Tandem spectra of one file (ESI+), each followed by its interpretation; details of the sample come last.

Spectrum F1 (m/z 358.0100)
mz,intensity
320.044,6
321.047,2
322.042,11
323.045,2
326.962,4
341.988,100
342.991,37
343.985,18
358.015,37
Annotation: Likely inorganic or metal-containing ion. RT = 519 s

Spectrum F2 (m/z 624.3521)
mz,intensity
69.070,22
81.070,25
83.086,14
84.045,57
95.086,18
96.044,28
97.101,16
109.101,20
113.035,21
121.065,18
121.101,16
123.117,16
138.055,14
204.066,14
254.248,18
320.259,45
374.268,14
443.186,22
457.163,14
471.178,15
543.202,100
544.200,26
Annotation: By mass alone: 123.117 C9H15+, 121.101 C9H13+, 113.035 C4H5N2O2+, 109.101 C8H13+, 97.101 C7H13+, 95.086 C7H11+, 84.045 C4H6NO+, 83.086 C6H11+, 81.070 C6H9+, 69.070 C5H9+. RT = 522 s

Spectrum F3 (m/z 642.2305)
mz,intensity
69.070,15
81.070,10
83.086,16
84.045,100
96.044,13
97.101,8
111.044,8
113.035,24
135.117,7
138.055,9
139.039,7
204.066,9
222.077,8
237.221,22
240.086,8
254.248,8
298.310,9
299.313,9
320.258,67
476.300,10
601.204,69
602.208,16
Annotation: By mass alone: 139.039 C7H7O3+, 135.117 C10H15+, 113.035 C4H5N2O2+, 97.101 C7H13+, 96.044 C5H6NO+, 84.045 C4H6NO+, 83.086 C6H11+, 81.070 C6H9+, 69.070 C5H9+. RT = 527 s

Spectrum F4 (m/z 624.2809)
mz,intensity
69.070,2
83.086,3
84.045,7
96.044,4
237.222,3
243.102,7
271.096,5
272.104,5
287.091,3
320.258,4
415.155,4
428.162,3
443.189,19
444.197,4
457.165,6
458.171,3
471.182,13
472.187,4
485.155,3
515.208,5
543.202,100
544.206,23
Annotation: Likely formula C34H38O10 ([M+NH4]+, ion C34H42NO10+). RT = 525 s.
Peaks:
m/z 543.202 C32H31O8+ (C2H11NO2 lost)
m/z 515.208 C31H31O7+
m/z 443.189 C21H31O10+
m/z 320.258 C20H34NO2+
m/z 271.096 C16H15O4+
m/z 243.102 C15H15O3+

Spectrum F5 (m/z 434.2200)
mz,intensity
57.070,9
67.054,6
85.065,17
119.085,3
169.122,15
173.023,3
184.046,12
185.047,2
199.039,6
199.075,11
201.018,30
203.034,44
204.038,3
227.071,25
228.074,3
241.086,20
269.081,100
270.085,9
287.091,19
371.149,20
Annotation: Likely formula C23H28O7 ([M+NH4]+, ion C23H32NO7+). RT = 528 s.
Ranked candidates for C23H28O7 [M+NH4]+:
CCOC(C)(C)C(COc1c2occc2cc2ccc(=O)oc12)OC(=O)CC(C)C (in silico), p=0.17
not listed, p=0.83
Peaks:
m/z 371.149 C21H23O6+ (C2H9NO lost)
m/z 287.091 C16H15O5+
m/z 241.086 C15H13O3+
m/z 227.071 C14H11O3+
m/z 203.034 C11H7O4+
m/z 199.075 C13H11O2+
m/z 199.039 C12H7O3+
m/z 184.046 C4H10NO7+
m/z 169.122 C10H17O2+
m/z 85.065 C5H9O+
m/z 67.054 C5H7+
m/z 57.070 C4H9+

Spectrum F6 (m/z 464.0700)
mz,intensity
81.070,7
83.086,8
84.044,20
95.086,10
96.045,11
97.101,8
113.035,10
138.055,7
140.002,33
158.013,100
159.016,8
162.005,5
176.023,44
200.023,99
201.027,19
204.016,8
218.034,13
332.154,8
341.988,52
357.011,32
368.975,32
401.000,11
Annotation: By mass alone: 138.055 C7H8NO2+, 113.035 C4H5N2O2+, 97.101 C7H13+, 96.045 C5H6NO+, 95.086 C7H11+, 84.044 C4H6NO+, 83.086 C6H11+, 81.070 C6H9+. Ranked ion formulas (unconfirmed): C15H19N3O12P+ 0.10. RT = 519 s

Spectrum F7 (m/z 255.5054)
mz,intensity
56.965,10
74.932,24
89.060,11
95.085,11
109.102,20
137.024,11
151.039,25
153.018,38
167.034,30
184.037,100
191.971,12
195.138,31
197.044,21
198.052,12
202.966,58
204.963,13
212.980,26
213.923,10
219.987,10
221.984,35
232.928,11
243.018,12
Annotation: No annotation. RT = 519 s

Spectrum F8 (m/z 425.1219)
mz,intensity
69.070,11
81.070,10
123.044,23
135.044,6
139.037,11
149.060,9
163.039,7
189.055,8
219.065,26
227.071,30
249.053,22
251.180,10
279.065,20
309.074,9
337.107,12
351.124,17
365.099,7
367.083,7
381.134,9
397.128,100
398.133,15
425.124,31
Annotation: Best ion formula, uncertain: C23H21O8+. This scan alone may not settle the call. RT = 530 s.
Peaks:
m/z 425.124 C23H21O8+ (precursor)
m/z 397.128 C22H21O7+ (CO lost)
m/z 381.134 C22H21O6+ (CO2 lost)
m/z 367.083 C20H15O7+ (C3H6O lost)
m/z 351.124 C21H19O5+ (C2H2O3 lost)
m/z 337.107 C20H17O5+ (C3H4O3 lost)
m/z 279.065 C17H11O4+
m/z 227.071 C14H11O3+
m/z 219.065 C12H11O4+
m/z 189.055 C11H9O3+
m/z 163.039 C9H7O3+
m/z 149.060 C9H9O2+
m/z 135.044 C8H7O2+
m/z 123.044 C7H7O2+
m/z 81.070 C6H9+
m/z 69.070 C5H9+

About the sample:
Mass spectrometer: Q-Exactive plus
Method: MS1 resolution 17K, TOP8
Run type: standard
Dose: concentration level 1
Material: NIH standard mixture
Data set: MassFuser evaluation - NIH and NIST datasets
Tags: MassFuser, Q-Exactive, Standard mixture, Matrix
